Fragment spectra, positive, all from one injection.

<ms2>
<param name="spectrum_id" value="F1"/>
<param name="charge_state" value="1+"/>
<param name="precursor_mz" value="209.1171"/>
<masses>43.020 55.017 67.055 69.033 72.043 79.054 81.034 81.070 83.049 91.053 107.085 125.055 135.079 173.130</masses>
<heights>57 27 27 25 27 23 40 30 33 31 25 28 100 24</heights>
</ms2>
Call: Composition C12H17O3+; not identified further.

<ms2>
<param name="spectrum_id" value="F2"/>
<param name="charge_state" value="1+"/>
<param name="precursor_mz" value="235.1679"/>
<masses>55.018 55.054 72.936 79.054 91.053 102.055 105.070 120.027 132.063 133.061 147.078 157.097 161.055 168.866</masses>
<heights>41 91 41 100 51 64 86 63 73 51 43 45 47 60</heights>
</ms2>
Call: Low-mass fragments fit 105.070 C8H9+, 79.054 C6H7+, 55.054 C4H7+, 55.018 C3H3O+.

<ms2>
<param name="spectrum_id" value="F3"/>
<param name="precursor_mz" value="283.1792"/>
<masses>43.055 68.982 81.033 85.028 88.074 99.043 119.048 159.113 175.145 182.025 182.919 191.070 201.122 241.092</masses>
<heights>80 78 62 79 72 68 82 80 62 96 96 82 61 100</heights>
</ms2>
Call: Low-mass fragments fit 88.074 C4H10NO+, 43.055 C3H7+.

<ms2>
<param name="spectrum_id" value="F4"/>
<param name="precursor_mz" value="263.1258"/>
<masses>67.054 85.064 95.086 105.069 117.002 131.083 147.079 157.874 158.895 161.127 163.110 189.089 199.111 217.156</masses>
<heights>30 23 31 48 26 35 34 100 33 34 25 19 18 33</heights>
<ann>"C5H7+" "C5H9O+" "C7H11+" "C8H9+" "" "" "C10H11O+" "" "" "" "" "C10H14NaO2+ (loss of C3H6O2)" "" ""</ann>
</ms2>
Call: Tentative composition C13H20NaO4+. Estimated probability 0.80.

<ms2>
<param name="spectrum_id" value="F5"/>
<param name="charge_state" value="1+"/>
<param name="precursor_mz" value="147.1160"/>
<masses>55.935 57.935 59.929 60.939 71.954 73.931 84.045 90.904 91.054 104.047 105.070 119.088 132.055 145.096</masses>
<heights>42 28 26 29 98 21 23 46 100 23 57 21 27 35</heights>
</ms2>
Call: Tentative composition C11H15+. This spectrum alone may not be enough to confirm it. Much of the strong signal is not assigned to this ion.

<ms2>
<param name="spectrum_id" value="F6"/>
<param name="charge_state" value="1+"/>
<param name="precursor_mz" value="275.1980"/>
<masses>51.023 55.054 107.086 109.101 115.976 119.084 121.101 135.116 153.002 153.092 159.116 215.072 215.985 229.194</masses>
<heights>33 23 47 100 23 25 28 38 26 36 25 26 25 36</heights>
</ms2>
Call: Tentative formulas, best first: C13H27N2O4+, score 0.15. Low-mass fragments fit 121.101 C9H13+, 109.101 C8H13+, 107.086 C8H11+, 55.054 C4H7+, 51.023 C4H3+.

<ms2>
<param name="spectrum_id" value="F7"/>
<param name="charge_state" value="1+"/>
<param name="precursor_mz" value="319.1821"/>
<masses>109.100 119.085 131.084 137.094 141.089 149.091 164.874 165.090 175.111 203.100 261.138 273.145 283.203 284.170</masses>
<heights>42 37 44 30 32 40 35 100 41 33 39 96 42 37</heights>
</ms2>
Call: Low-mass fragments fit 149.091 C5H13N2O3+, 119.085 C9H11+.

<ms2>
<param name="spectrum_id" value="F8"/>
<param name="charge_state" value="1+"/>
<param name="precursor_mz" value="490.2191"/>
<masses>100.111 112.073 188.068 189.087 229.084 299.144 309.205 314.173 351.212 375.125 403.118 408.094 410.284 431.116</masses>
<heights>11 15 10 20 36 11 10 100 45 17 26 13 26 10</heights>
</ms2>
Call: Low-mass fragments fit 100.111 C6H14N+.

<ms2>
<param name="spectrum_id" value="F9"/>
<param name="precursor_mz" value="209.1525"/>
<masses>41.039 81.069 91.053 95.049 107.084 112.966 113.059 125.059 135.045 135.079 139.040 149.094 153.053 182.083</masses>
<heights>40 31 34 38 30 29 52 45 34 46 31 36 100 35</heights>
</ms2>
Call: Tentative composition C13H21O2+. This spectrum alone may not be enough to confirm it.

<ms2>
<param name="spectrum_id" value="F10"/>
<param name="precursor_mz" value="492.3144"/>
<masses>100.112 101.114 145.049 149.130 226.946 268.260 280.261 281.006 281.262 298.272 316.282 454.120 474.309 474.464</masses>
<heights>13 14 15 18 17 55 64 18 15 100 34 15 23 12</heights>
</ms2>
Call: Mass differences fit C6H8O6 to 316.282. Low-mass fragments fit 100.112 C6H14N+.

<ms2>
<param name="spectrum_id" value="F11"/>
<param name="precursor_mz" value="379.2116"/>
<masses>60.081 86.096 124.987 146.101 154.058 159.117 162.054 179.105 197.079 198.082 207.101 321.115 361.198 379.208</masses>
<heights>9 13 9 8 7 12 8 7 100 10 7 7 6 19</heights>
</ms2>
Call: Low-mass fragments fit 159.117 C12H15+, 86.096 C5H12N+, 60.081 C3H10N+.

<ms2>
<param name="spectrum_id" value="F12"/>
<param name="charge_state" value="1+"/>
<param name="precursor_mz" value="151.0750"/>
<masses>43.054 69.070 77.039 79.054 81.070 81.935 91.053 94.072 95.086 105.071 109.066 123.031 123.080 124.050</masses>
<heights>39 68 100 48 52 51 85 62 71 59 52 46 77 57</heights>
<ann>"C3H7+" "C5H9+ (loss of C4H2O2)" "C6H5+ (loss of C3H6O2)" "C6H7+ (loss of C3H4O2)" "C6H9+ (loss of C3H2O2)" "" "" "" "C7H11+ (loss of C2O2)" "" "C7H9O+ (loss of C2H2O)" "" "C8H11O+ (loss of CO)" ""</ann>
</ms2>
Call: Ion C9H11O2+, likely [M+H]+ of C9H10O2; structure open. Estimated probability 0.83.

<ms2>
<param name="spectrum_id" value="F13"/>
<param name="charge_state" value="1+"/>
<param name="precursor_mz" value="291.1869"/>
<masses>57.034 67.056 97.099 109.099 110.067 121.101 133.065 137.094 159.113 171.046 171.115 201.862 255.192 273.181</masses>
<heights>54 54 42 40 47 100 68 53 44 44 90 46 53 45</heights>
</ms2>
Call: Low-mass fragments fit 121.101 C9H13+, 57.034 C3H5O+.

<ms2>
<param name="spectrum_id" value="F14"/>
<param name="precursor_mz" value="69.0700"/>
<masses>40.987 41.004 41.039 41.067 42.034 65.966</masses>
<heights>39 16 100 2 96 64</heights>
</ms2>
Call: Composition C5H9+; not identified further. May be an in-source fragment.

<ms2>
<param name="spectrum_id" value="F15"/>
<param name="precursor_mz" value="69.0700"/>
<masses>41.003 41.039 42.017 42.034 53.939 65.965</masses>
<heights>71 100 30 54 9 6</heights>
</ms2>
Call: Tentative composition C5H9+.

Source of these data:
Organism: Homo sapiens
Instrument: 6545 Q-TOF LC/MS
Project: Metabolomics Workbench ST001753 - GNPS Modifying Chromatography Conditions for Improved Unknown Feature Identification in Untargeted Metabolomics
Tags: GNPS
Accession: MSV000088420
